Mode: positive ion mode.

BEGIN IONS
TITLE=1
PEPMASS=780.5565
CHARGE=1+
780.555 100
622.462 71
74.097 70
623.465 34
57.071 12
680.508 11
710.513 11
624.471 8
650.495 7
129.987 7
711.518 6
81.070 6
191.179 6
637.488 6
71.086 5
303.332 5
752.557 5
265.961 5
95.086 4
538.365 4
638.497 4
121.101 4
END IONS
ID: By mass alone: 95.086 C7H11+, 81.070 C6H9+, 71.086 C5H11+. Formula: undetermined. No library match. Retention 698 s.

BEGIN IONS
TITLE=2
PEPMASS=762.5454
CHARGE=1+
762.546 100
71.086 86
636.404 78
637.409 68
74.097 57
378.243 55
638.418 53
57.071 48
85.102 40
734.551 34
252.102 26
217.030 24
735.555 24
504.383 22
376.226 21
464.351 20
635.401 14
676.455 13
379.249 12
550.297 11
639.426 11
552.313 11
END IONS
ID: Precursor loses CO to 734.551. By mass alone: 85.102 C6H13+. Formula: undetermined. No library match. Retention 706 s.

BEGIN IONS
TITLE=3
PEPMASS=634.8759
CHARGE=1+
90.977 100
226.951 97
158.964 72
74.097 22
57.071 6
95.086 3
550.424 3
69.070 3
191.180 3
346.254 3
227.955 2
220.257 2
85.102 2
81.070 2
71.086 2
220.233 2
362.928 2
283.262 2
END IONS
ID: Reads as inorganic or metal-containing ion. Retention 701 s.

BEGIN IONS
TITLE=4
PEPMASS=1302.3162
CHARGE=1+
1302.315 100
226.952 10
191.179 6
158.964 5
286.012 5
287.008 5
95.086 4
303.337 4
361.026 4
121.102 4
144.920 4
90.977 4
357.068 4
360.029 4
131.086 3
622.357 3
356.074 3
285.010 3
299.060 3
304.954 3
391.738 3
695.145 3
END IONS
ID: By mass alone: 95.086 C7H11+. Formula: undetermined. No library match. Retention 710 s.

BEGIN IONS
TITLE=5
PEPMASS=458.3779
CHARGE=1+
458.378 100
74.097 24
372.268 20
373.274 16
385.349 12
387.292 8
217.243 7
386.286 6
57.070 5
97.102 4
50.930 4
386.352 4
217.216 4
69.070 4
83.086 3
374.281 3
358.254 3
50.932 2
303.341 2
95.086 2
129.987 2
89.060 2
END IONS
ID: By mass alone: 97.102 C7H13+, 95.086 C7H11+, 89.060 C4H9O2+, 83.086 C6H11+, 74.097 C4H12N+, 69.070 C5H9+. Formula: undetermined. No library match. Retention 685 s.

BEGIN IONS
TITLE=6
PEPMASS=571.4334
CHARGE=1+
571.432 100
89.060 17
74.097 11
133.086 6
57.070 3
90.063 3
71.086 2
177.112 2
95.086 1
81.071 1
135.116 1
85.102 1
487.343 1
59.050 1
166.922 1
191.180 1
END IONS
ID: By mass alone: 95.086 C7H11+, 89.060 C4H9O2+, 85.102 C6H13+, 59.050 C3H7O+. Commonly read as 89.060 (polyethylene glycol unit), though other structures fit. Formula: undetermined. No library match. Retention 695 s.

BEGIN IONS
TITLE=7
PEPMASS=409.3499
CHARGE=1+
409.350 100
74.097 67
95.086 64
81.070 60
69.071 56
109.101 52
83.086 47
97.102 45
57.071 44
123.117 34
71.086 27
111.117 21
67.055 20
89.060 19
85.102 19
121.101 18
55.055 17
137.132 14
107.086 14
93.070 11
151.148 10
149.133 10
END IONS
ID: By mass alone: 151.148 C11H19+, 149.133 C11H17+, 123.117 C9H15+, 111.117 C8H15+, 109.101 C8H13+, 107.086 C8H11+, 97.102 C7H13+, 95.086 C7H11+, 93.070 C7H9+, 89.060 C4H9O2+, 85.102 C6H13+, 83.086 C6H11+. Commonly read as 89.060 (polyethylene glycol unit), though other structures fit. Formula: undetermined. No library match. Retention 690 s.

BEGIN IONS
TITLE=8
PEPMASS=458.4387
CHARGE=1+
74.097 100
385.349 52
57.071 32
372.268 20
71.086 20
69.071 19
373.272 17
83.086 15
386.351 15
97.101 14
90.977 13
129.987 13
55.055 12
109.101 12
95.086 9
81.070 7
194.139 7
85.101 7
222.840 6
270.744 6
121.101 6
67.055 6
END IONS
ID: By mass alone: 109.101 C8H13+, 97.101 C7H13+, 95.086 C7H11+, 85.101 C6H13+, 83.086 C6H11+, 81.070 C6H9+, 71.086 C5H11+. Formula: undetermined. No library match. Retention 705 s.

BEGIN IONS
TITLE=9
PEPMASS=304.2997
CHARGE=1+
304.300 100 C21H38N+ (precursor)
80.050 51 C5H6N+
191.180 10 C14H23+
129.988 10
57.071 9 C4H9+
62.982 5
71.086 4 C5H11+
81.053 4
95.086 3 C7H11+
91.055 3 C7H7+
121.101 2
135.117 2
85.102 2
192.183 2
149.132 2
85.998 2
81.070 2
74.097 2
107.086 1
109.102 1
93.071 1
90.977 1
END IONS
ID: Likely Cetylpyridinium, CCCCCCCCCCCCCCCC[n+]1ccccc1 or a close isomer (C21H38N, [M]+). Retention 683 s.
Candidates for C21H38N [M]+, with the chance of each: 90% Cetylpyridinium, CCCCCCCCCCCCCCCC[n+]1ccccc1; 10% something else

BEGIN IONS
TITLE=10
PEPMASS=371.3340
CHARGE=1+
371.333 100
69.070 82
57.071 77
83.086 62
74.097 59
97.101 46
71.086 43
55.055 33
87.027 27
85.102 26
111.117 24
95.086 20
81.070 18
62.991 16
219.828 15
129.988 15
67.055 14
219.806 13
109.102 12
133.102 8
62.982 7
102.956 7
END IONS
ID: By mass alone: 111.117 C8H15+, 109.102 C8H13+, 97.101 C7H13+, 95.086 C7H11+, 85.102 C6H13+, 83.086 C6H11+, 81.070 C6H9+, 71.086 C5H11+, 67.055 C5H7+. Formula: undetermined. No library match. Retention 682 s.

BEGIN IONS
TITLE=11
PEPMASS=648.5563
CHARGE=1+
74.097 100
191.179 60 C14H23+
57.071 13 C4H9+
217.195 10 C16H25+
192.183 10
563.432 6
75.100 4
95.086 4 C7H11+
135.116 4
121.101 4
71.086 3
109.101 3
235.205 3
81.070 3
564.440 3
69.070 3
149.133 3
90.977 2
83.086 2
107.086 2
305.247 2
218.198 2
END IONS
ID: Ion formula probably C40H74NO5+. Retention 688 s.

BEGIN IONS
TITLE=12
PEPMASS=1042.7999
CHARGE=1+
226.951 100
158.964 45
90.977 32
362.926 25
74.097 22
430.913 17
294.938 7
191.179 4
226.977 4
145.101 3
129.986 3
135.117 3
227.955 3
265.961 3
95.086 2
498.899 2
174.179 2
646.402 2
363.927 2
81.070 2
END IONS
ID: Probably not a sample metabolite as such: salt cluster ion, C15H11O26F6Na14+. Retention 715 s.

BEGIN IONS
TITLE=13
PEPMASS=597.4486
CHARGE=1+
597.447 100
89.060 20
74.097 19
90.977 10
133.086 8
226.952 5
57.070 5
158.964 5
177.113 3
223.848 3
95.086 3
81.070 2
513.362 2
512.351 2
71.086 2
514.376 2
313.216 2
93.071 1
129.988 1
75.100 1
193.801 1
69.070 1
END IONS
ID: By mass alone: 95.086 C7H11+, 89.060 C4H9O2+, 81.070 C6H9+, 69.070 C5H9+. Commonly read as 89.060 (polyethylene glycol unit), though other structures fit. Formula: undetermined. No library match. Retention 702 s.

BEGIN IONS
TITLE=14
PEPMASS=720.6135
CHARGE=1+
74.097 100 C4H12N+
191.179 17 C14H23+
57.071 12 C4H9+
95.086 7 C7H11+
269.228 7
81.070 6 C6H9+
163.148 6 C12H19+
109.101 5 C8H13+
271.242 4 C20H31+
95.050 4 C6H7O+
147.117 4
119.086 4
121.101 4
135.116 4
192.183 4
161.133 4
177.164 3
107.086 3
287.237 3
149.132 3
145.101 3
75.100 3
END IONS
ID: Ion formula probably C44H82NO6+. Another ion of the same compound would help confirm this. Retention 682 s.

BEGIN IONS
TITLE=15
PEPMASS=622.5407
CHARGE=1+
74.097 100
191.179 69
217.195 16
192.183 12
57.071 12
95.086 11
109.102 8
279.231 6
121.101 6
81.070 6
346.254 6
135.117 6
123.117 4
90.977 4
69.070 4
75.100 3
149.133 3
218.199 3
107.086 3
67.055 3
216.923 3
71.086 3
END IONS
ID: By mass alone: 109.102 C8H13+, 95.086 C7H11+, 81.070 C6H9+. Formula: undetermined. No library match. Retention 694 s.

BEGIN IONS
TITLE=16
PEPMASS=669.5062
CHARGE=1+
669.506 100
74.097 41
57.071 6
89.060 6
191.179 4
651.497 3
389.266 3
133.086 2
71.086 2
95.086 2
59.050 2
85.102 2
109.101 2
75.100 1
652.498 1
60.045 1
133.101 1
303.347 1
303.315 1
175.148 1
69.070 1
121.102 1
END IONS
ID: Ion formula probably C40H70NaO6+. Another ion of the same compound would help confirm this. Retention 681 s.

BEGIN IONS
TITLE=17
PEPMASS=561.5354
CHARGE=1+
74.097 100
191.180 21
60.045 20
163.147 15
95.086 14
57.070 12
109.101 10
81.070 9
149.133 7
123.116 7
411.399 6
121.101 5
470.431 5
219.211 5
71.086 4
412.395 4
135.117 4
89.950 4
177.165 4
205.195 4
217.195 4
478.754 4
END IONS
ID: By mass alone: 149.133 C11H17+, 123.116 C9H15+, 109.101 C8H13+, 95.086 C7H11+, 81.070 C6H9+. Formula: undetermined. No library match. Retention 682 s.

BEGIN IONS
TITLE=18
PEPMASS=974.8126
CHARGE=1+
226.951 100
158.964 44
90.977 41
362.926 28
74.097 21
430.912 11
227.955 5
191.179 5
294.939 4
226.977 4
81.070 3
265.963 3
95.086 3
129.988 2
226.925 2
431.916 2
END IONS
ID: Probably not a sample metabolite as such: salt cluster ion, C14H10O24F6Na13+. Retention 718 s.

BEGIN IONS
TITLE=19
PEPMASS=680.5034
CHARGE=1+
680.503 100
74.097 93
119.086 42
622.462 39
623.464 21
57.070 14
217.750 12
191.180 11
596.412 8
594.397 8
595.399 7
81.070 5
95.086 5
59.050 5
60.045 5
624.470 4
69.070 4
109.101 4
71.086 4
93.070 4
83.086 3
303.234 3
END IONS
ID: Candidate ion formulas, none certain: C46H66NO3+ (65% of fragment height). Under C46H66NO3+: fragment formulas: 622.462 C43H60NO2+, 596.412 C40H54NO3+, 191.180 C14H23+, 119.086 C9H11+, 109.101 C8H13+, 95.086 C7H11+, 81.070 C6H9+, 71.086 C5H11+, 69.070 C5H9+, 59.050 C3H7O+, 57.070 C4H9+. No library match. Retention 696 s.

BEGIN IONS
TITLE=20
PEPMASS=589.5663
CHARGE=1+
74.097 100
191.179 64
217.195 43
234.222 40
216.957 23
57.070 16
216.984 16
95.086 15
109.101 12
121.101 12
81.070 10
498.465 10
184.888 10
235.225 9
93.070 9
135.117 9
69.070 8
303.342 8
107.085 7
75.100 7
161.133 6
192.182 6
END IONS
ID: By mass alone: 161.133 C12H17+, 109.101 C8H13+, 107.085 C8H11+, 95.086 C7H11+, 93.070 C7H9+, 81.070 C6H9+, 69.070 C5H9+. Formula: undetermined. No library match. Retention 716 s.

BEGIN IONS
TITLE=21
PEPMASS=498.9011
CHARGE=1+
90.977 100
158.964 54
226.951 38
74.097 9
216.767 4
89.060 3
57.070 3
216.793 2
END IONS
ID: Probably not a sample metabolite as such: salt cluster ion, C7H3O10F6Na6+. Retention 695 s.

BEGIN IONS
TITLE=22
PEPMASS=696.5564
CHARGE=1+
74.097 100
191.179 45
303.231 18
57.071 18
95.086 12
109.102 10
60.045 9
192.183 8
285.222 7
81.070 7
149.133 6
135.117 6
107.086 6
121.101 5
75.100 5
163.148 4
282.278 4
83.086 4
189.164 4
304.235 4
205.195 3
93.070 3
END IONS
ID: By mass alone: 149.133 C11H17+, 109.102 C8H13+, 107.086 C8H11+, 95.086 C7H11+, 81.070 C6H9+. Formula: undetermined. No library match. Retention 693 s.

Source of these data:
Source given for the study: environmental samples
MS platform: Q Exactive HF
Preparation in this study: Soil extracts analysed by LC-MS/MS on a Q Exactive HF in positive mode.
Material: forest soil
Method: positive mode LC-MS/MS, Q Exactive HF
Setting: forest
Project: Tuebingen Forest Soil Meta-Metabolome
Accession: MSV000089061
